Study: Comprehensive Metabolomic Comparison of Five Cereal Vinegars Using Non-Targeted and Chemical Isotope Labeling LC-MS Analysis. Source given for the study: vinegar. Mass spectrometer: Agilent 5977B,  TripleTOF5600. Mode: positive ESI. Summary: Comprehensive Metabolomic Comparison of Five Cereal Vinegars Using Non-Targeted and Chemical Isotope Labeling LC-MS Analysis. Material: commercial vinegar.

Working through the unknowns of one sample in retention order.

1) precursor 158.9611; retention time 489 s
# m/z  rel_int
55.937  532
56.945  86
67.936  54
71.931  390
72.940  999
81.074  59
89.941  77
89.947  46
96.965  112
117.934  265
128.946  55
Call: Likely inorganic or metal-containing ion.

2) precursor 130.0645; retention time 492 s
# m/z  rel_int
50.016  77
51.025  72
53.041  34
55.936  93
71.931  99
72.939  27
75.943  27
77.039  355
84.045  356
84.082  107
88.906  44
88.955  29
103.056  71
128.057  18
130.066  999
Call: Ion formula probably C9H8N+.

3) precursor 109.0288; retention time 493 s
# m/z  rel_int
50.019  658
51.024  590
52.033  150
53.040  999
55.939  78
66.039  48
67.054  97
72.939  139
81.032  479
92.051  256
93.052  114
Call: Likely formula C6H4O2 ([M+H]+, ion C6H5O2+). Some main peaks are unassigned, so the spectrum may be mixed.

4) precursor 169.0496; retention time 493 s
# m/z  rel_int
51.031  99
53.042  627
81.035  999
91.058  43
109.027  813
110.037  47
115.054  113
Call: Composition C8H9O4+; not identified further. This ion alone may not settle the call.

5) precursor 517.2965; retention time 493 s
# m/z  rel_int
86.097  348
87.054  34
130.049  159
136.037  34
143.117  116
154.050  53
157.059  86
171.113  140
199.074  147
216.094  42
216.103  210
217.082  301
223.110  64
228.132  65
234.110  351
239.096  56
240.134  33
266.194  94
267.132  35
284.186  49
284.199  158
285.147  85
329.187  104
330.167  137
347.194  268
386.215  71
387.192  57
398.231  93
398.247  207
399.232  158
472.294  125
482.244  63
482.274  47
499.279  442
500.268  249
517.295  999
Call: Fragments with one fitting formula: 86.097 C5H12N+.

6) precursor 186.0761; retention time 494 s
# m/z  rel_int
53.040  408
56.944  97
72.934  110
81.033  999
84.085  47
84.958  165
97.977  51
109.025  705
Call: Composition C8H12NO4+; not identified further. This ion alone may not settle the call. Some main peaks are unassigned, so the spectrum may be mixed.

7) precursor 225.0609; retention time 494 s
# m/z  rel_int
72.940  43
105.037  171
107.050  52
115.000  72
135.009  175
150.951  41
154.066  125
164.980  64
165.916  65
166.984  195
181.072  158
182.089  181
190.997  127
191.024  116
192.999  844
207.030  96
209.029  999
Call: Neutral losses: CO2 to 181.072.

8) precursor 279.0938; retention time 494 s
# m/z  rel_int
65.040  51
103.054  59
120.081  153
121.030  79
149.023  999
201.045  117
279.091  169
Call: Fragments with one fitting formula: 120.081 C8H10N+.

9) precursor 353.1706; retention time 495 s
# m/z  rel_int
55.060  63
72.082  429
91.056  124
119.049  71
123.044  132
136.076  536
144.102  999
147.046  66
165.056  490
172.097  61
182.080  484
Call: Fragments with one fitting formula: 144.102 C7H14NO2+, 136.076 C8H10NO+.

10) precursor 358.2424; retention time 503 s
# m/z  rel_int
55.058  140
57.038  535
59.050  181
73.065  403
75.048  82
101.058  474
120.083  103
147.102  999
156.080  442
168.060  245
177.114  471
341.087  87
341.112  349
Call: Fragments with one fitting formula: 147.102 C7H15O3+, 73.065 C4H9O+, 59.050 C3H7O+.

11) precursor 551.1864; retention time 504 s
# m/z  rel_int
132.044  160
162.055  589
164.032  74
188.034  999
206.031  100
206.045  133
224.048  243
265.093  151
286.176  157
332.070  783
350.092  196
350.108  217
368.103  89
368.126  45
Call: Candidate ion formulas, none certain: C17H35N4O14S+ 0.11.

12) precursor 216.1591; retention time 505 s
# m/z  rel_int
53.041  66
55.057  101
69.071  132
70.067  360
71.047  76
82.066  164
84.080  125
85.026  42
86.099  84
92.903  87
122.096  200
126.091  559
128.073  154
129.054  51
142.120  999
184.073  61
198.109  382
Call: Likely formula C11H21NO3 ([M+H]+, ion C11H22NO3+). Some main peaks are unassigned, so the spectrum may be mixed.

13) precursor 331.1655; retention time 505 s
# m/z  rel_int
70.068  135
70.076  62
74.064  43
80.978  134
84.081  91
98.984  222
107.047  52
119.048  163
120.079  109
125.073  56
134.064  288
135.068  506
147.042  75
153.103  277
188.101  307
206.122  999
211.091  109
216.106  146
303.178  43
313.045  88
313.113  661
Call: Fragments with one fitting formula: 153.103 C8H13N2O+, 84.081 C5H10N+.

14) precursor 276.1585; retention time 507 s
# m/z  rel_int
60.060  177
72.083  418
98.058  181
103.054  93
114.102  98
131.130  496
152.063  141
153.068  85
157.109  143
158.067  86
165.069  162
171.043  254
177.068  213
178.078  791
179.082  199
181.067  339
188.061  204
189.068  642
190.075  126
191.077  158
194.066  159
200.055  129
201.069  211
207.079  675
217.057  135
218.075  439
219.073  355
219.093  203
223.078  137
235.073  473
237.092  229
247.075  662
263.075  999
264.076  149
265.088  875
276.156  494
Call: Fragments with one fitting formula: 131.130 C5H15N4+, 114.102 C5H12N3+, 103.054 C8H7+.

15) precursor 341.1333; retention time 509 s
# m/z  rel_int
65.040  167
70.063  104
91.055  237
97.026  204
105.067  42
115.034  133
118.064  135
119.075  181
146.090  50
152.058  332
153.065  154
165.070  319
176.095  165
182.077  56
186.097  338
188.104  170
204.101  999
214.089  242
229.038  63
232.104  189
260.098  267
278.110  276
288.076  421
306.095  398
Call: Fragments with one fitting formula: 118.064 C8H8N+, 91.055 C7H7+.
